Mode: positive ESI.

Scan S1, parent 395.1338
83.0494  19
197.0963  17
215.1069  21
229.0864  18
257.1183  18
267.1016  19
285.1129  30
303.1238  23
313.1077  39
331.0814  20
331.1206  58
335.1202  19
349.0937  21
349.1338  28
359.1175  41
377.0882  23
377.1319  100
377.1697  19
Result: Small ions: 83.0494 C5H7O+. No confident formula. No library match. Eluted at 167 s.

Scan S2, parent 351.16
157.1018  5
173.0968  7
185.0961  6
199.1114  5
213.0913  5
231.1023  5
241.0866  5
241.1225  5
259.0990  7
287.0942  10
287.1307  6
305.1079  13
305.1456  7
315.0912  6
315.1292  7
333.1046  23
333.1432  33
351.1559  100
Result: Small ions: 157.1018 C12H13+. No confident formula. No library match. Eluted at 163 s.

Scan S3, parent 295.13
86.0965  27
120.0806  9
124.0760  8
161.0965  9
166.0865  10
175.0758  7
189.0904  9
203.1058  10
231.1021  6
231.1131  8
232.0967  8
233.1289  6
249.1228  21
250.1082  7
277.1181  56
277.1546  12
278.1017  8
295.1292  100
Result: Small ions: 124.0760 C7H10NO+, 120.0806 C8H10N+, 86.0965 C5H12N+. Commonly read as 120.0806 (phenylalanine immonium), 86.0965 (leucine or isoleucine immonium), though other structures fit. No confident formula. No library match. Eluted at 160 s.

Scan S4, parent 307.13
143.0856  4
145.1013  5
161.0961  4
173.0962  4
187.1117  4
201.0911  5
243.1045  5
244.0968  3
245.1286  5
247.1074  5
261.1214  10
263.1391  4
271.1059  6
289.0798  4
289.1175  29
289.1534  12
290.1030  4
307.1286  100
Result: Small ions: 145.1013 C11H13+, 143.0856 C11H11+. No confident formula. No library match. Eluted at 158 s.

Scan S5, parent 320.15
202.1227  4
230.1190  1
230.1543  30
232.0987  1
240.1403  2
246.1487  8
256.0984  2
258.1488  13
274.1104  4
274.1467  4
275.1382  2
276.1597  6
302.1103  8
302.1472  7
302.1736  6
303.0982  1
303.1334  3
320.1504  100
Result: No confident formula. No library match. Eluted at 165 s.

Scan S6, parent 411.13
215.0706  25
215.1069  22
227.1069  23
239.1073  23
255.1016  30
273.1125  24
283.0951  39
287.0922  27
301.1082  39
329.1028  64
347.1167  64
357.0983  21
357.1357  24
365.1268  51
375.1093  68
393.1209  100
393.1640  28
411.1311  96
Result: No confident formula. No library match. Eluted at 164 s.

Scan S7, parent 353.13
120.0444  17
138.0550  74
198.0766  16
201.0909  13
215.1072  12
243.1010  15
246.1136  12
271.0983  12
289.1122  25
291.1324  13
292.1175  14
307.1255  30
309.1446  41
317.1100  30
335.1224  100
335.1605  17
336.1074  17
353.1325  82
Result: Likely calcium adduct ion: CaC11H27N3O5S+. Estimated probability 0.66. Eluted at 158 s.

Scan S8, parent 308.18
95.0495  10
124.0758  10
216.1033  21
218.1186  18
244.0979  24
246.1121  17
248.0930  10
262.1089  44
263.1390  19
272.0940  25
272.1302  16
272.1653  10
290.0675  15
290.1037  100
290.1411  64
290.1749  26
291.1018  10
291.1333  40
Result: Small ions: 124.0758 C7H10NO+, 95.0495 C6H7O+. No confident formula. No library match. Eluted at 163 s.

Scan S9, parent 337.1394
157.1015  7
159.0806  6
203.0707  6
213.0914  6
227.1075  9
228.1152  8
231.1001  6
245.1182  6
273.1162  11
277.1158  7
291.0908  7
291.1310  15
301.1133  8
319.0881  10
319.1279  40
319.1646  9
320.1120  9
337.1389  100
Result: Small ions: 157.1015 C12H13+. No confident formula. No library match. Eluted at 166 s.

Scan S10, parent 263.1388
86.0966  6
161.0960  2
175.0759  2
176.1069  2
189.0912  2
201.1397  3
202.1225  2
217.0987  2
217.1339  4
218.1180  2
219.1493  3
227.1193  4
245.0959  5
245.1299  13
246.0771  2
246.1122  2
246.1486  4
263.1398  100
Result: Likely calcium adduct ion: CaC10H25NO4+. Estimated probability 0.51. Eluted at 164 s.

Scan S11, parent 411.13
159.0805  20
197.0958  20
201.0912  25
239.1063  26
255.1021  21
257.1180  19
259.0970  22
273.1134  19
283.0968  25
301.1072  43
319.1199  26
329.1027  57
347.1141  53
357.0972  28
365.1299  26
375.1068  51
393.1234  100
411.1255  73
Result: No confident formula. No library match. Eluted at 159 s.

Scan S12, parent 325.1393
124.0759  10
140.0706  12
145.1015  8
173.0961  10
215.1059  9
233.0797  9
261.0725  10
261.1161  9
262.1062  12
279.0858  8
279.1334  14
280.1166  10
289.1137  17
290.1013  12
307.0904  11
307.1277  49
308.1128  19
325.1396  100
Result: Small ions: 140.0706 C7H10NO2+, 124.0759 C7H10NO+. No confident formula. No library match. Eluted at 159 s.

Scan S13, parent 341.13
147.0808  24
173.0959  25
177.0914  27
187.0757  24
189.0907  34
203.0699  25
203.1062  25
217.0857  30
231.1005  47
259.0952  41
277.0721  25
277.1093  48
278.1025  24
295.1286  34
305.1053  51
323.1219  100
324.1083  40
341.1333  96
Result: No confident formula. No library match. Eluted at 162 s.

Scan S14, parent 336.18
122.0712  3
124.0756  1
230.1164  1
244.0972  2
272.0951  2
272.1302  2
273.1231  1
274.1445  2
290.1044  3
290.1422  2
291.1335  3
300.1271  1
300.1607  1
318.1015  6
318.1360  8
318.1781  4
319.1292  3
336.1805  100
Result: Small ions: 124.0756 C7H10NO+, 122.0712 C6H8N3+. No confident formula. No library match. Eluted at 161 s.

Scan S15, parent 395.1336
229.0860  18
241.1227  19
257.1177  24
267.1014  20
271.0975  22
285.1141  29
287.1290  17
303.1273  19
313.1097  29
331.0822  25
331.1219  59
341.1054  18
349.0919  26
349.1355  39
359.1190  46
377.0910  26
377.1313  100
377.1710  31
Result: No confident formula. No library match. Eluted at 157 s.

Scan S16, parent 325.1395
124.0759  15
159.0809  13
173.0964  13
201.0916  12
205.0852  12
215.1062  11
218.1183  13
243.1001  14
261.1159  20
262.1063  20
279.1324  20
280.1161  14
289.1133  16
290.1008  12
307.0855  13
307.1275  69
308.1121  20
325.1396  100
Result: Small ions: 124.0759 C7H10NO+. No confident formula. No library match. Eluted at 169 s.

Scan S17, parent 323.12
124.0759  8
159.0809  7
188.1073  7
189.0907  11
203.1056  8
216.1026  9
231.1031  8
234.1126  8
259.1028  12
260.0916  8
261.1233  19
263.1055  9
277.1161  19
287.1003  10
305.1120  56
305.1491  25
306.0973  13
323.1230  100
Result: Small ions: 124.0759 C7H10NO+. No confident formula. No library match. Eluted at 163 s.

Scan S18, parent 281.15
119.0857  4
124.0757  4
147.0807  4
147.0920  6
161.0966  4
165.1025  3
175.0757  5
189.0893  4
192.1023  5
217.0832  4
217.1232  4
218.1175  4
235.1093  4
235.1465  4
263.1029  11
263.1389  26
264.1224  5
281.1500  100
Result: Small ions: 165.1025 C9H13N2O+, 147.0920 C9H11N2+, 124.0757 C7H10NO+, 119.0857 C9H11+. No confident formula. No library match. Eluted at 168 s.

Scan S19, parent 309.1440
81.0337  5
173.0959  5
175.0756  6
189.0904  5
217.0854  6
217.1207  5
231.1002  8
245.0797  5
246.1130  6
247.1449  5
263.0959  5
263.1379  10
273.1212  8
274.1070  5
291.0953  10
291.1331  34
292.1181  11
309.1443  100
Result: Small ions: 81.0337 C5H5O+. No confident formula. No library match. Eluted at 167 s.

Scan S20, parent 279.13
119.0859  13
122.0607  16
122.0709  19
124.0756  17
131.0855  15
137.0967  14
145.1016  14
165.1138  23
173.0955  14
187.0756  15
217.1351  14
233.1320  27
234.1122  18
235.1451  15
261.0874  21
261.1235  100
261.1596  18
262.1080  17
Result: Small ions: 124.0756 C7H10NO+, 122.0607 C7H8NO+, 119.0859 C9H11+. No confident formula. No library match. Eluted at 168 s.

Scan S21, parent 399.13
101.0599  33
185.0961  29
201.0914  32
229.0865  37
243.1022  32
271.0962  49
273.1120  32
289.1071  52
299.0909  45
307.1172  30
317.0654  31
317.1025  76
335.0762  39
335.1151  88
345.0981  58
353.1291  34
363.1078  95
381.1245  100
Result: Likely calcium adduct ion: CaC15H28O8Na+. Estimated probability 0.84. Eluted at 160 s.

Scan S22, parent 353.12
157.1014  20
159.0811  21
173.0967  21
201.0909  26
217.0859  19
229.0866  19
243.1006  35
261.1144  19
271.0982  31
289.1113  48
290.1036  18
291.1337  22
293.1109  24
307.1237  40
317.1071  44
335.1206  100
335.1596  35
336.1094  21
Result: Likely calcium adduct ion: CaC15H25N2O3S+. Estimated probability 0.65. Eluted at 168 s.

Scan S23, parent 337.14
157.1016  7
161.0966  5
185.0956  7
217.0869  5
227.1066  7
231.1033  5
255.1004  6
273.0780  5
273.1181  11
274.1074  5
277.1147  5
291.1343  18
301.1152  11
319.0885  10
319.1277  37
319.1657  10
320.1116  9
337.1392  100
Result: Small ions: 157.1016 C12H13+. No confident formula. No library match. Eluted at 160 s.

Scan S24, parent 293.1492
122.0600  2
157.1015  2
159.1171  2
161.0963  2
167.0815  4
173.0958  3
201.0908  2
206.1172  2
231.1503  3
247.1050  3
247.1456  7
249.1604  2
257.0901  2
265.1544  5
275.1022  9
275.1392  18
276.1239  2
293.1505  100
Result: Small ions: 167.0815 C8H11N2O2+, 159.1171 C12H15+, 157.1015 C12H13+, 122.0600 C7H8NO+. No confident formula. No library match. Eluted at 167 s.

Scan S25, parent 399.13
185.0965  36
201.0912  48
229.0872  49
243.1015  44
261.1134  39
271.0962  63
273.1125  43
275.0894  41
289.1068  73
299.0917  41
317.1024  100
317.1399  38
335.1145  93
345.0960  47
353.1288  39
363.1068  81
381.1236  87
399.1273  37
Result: Likely calcium adduct ion: CaC15H28O8Na+. Estimated probability 0.84. Eluted at 168 s.

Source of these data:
Source given for the study: environmental samples
Acquired on: Q Exactive
Preparation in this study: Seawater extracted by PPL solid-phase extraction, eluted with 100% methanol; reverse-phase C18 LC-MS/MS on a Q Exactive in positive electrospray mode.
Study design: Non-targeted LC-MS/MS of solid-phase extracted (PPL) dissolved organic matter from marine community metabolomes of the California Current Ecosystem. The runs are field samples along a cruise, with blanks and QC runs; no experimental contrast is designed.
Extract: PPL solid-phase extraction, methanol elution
Material: seawater dissolved organic matter
Method: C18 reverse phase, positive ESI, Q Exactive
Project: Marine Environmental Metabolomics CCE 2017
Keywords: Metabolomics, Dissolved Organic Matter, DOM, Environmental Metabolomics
